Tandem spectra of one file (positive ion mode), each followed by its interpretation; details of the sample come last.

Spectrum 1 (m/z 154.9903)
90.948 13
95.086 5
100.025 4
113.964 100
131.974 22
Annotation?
Reads as iron adduct ion (FeC4H7N2O+). Retention time: 24 s.

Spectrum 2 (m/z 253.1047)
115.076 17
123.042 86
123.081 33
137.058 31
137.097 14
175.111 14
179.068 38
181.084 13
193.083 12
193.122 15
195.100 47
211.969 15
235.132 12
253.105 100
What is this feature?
Tentative composition C11H18NaO5+. Retention time: 22 s.
Assigned peaks: m/z 115.076 C6H11O2+ | m/z 137.058 C6H10NaO2+ | m/z 137.097 C9H13O+ | m/z 179.068 C8H12NaO3+ (loss of C3H6O2) | m/z 181.084 C8H14NaO3+ (loss of C3H4O2) | m/z 193.083 C9H14NaO3+ (loss of C2H4O2) | m/z 195.100 C9H16NaO3+ (loss of C2H2O2) | m/z 253.105 C11H18NaO5+ (precursor)

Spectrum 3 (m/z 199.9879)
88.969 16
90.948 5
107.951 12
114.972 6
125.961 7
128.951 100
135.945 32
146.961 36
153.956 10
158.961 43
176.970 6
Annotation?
Reads as inorganic or metal-containing ion. Retention time: 47 s.

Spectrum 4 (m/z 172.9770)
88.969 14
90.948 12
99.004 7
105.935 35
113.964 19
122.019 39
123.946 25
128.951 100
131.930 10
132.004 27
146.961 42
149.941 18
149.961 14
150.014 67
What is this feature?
Reads as inorganic or metal-containing ion. Retention time: 36 s.

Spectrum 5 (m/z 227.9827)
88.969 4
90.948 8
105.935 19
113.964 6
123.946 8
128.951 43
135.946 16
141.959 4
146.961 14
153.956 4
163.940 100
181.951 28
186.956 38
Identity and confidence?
Reads as inorganic or metal-containing ion. Retention time: 45 s.

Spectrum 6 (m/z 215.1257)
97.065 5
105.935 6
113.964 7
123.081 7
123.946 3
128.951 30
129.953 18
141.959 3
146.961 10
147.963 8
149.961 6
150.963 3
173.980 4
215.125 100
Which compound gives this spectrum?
No formula scored well. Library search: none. Retention time: 26 s.

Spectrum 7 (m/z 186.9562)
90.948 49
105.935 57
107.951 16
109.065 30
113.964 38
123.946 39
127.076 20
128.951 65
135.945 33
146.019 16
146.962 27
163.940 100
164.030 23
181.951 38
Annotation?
Reads as inorganic or metal-containing ion. Retention time: 37 s.

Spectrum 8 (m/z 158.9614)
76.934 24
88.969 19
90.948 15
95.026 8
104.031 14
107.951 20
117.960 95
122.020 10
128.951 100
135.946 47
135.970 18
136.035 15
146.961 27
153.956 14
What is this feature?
Reads as inorganic or metal-containing ion. Retention time: 29 s.

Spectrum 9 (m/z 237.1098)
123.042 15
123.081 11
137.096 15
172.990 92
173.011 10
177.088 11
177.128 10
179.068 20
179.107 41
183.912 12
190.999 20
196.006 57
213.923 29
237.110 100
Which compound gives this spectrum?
Tentative composition C11H18NaO4+. Possibly formed in the source. Much of the strong signal is not assigned to this ion. Retention time: 21 s.

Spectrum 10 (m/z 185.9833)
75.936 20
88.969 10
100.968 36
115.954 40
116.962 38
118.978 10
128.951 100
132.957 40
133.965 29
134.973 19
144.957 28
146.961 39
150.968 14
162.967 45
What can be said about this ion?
Reads as inorganic or metal-containing ion. Retention time: 24 s.

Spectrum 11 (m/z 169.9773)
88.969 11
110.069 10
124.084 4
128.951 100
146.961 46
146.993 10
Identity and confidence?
Reads as inorganic or metal-containing ion. Retention time: 35 s.

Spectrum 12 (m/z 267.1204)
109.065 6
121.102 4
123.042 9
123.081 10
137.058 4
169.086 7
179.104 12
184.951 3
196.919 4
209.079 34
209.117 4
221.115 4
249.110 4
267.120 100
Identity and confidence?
C12H20NaO5+; most likely C12H20O5 as [M+Na]+. No structure assigned. Retention time: 21 s.
Assigned peaks: m/z 109.065 C7H9O+ | m/z 121.102 C9H13+ | m/z 137.058 C6H10NaO2+ | m/z 169.086 C9H13O3+ (loss of C3H7NaO2) | m/z 179.104 C9H16NaO2+ (loss of C3H4O3) | m/z 209.079 C9H14NaO4+ (loss of C3H6O) | m/z 221.115 C11H18NaO3+ (loss of CH2O2) | m/z 249.110 C12H18NaO4+ (loss of H2O) | m/z 267.120 C12H20NaO5+ (precursor)

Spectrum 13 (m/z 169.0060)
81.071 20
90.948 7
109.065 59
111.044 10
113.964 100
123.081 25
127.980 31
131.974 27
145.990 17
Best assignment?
Reads as iron adduct ion (FeC5H9N2O+). Retention time: 26 s.

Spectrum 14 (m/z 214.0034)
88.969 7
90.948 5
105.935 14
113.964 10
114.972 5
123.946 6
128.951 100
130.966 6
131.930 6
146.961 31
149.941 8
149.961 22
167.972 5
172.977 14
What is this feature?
Reads as inorganic or metal-containing ion. Retention time: 36 s.

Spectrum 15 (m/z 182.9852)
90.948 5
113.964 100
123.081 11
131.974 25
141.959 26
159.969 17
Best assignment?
Reads as inorganic or metal-containing ion. Retention time: 34 s.

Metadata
Acquired on: Q Exactive
Method: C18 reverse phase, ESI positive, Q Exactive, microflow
Run type: blank
Data set: 09182020 Mouse diet study microflow
